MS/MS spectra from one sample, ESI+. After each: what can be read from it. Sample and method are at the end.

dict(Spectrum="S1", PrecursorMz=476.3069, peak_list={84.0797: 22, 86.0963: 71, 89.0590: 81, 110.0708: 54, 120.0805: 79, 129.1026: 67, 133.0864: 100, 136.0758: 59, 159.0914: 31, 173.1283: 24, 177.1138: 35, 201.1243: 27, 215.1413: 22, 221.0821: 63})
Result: Best ion formula, uncertain: C20H46NO11+. Estimated probability 0.56. tR 2.9 min.
Peaks: 89.0590 C4H9O2+ | 133.0864 C6H13O3+ | 177.1138 C11H15NO+• | 221.0821 C12H13O4+

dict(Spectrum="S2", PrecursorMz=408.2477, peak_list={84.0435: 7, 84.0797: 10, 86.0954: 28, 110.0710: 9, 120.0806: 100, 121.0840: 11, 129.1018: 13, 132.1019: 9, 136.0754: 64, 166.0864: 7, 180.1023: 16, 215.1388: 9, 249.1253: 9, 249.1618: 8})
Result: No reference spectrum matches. No confident formula. Low-mass fragments fit 120.0806 C8H10N+, 110.0710 C5H8N3+. Possible markers: 120.0806 (phenylalanine immonium). tR 3.1 min.

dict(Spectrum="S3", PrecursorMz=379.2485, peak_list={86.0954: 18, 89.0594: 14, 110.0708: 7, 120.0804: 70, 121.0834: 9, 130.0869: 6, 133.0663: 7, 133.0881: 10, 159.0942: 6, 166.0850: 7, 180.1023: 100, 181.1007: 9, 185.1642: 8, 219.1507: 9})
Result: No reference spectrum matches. No confident formula. Low-mass fragments fit 130.0869 C6H12NO2+, 120.0804 C8H10N+, 110.0708 C5H8N3+, 89.0594 C4H9O2+. Possible markers: 120.0804 (phenylalanine immonium). tR 3.3 min.

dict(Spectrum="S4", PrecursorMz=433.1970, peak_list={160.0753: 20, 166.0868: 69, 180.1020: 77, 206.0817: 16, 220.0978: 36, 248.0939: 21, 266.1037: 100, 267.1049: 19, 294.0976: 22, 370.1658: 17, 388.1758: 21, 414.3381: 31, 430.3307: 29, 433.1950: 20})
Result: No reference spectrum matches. No confident formula. Neutral losses: CH3NO to 388.1758. tR 3.8 min.

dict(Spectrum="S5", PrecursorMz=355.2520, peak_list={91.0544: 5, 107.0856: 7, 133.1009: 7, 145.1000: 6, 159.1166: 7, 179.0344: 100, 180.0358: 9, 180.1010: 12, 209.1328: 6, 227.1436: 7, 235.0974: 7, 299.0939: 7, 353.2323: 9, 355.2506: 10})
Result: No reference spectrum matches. No confident formula. Low-mass fragments fit 133.1009 C10H13+, 107.0856 C8H11+, 91.0544 C7H7+. tR 4.3 min.

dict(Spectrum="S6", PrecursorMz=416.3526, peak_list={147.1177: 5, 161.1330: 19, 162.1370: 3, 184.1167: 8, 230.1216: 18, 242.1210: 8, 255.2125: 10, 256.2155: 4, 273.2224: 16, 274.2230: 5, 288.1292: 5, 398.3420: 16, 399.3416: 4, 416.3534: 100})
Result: [M+H]+ of C27H45NO2; best candidate, uncertain: Tomatidine, CC1CCC2(NC1)OC1CC3C4CCC5CC(O)CCC5(C)C4CCC3(C)C1C2C. Likely class: Steroids and steroid derivatives. Estimated probability 0.67. tR 4.3 min.
Peaks: 147.1177 C11H15+ | 161.1330 C12H17+ | 273.2224 C19H29O+ | 398.3420 C27H44NO+ loss of H2O | 416.3534 C27H46NO2+ (precursor)
Possible structures for C27H45NO2 [M+H]+ (probability): 0.67 Tomatidine, CC1CCC2(NC1)OC1CC3C4CCC5CC(O)CCC5(C)C4CCC3(C)C1C2C | 0.04 CC1=C(CCC(C)CN)OC2CC3C4CCC5CC(O)CCC5(C)C4CCC3(C)C12 | 0.03 COC1CCC2C(CCC3C2CCC2(C)C3CC3OC4(CCC(C)CN4)C(C)C32)C1 | 0.26 other

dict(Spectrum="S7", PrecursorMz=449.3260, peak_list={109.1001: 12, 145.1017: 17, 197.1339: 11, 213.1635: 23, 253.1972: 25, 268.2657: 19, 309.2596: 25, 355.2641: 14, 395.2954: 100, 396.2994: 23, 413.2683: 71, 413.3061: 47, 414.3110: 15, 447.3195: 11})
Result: The ion is C27H45O5+. tR 4.9 min.

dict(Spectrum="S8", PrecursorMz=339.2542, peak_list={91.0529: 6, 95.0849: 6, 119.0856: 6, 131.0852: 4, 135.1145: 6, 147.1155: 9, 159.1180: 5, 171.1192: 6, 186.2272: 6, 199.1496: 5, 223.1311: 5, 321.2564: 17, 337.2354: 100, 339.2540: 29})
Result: The ion is C20H35O4+. A better scan would help confirm this. tR 5.2 min.

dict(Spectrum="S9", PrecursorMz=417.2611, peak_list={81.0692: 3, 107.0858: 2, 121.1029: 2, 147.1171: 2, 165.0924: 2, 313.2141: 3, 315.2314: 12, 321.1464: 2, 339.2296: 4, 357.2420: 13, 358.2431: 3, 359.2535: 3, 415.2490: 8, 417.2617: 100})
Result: Ion C23H38NaO5+, likely [M+Na]+ of C23H38O5; structure open. A better scan would help confirm this. Estimated probability 0.90. tR 5.7 min.
Peaks: 81.0692 C6H9+ | 107.0858 C8H11+ | 147.1171 C11H15+ | 313.2141 C19H30NaO2+ | 339.2296 C21H32NaO2+ loss of C2H6O3 | 417.2617 C23H38NaO5+ (precursor)

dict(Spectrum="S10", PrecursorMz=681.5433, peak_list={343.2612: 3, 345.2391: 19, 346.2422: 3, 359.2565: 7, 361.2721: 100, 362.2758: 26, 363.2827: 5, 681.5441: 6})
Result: Best ion formula, uncertain: C42H74NaO5+. Another ion of the same compound would help confirm this. Estimated probability 0.84. tR 6.3 min.
Peaks: 345.2391 C20H34NaO3+ | 681.5441 C42H74NaO5+ (precursor)

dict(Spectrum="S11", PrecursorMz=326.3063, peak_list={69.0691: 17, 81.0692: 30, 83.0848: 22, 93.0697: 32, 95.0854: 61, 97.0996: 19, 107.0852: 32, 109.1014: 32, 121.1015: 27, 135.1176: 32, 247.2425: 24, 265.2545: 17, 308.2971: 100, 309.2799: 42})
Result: The ion is C20H40NO2+. Likely class: Organonitrogen compounds. Estimated probability 1.00. tR 6.4 min.
Peaks: 69.0691 C5H9+ | 81.0692 C6H9+ | 83.0848 C6H11+ | 93.0697 C7H9+ | 95.0854 C7H11+ | 107.0852 C8H11+ | 109.1014 C8H13+ | 121.1015 C9H13+ | 135.1176 C10H15+ | 247.2425 C18H31+ loss of C2H9NO2 | 309.2799 C20H37O2+ loss of NH3

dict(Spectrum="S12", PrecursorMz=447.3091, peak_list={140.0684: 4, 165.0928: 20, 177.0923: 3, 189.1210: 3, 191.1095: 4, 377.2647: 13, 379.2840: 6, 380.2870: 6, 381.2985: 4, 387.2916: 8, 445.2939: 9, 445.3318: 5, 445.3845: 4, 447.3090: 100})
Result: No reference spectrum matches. No confident formula. tR 7.0 min.

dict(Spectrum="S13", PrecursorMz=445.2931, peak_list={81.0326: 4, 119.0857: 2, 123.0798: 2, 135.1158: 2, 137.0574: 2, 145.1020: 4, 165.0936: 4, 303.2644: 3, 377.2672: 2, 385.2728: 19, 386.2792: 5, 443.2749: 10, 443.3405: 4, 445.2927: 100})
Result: Ion C25H42NaO5+, likely [M+Na]+ of C25H42O5; structure open. A better scan would help confirm this. Estimated probability 0.90. tR 7.1 min.
Peaks: 81.0326 C5H5O+ | 119.0857 C9H11+ | 123.0798 C8H11O+ | 137.0574 C6H10NaO2+ | 145.1020 C11H13+ | 303.2644 C19H36NaO+ | 386.2792 C23H39NaO3+• | 445.2927 C25H42NaO5+ (precursor)

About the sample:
Sample origin: Homo sapiens
MS platform: maXis
Material: homogenized human fecal material
Method: positive polarity, maXis Q-TOF
Project: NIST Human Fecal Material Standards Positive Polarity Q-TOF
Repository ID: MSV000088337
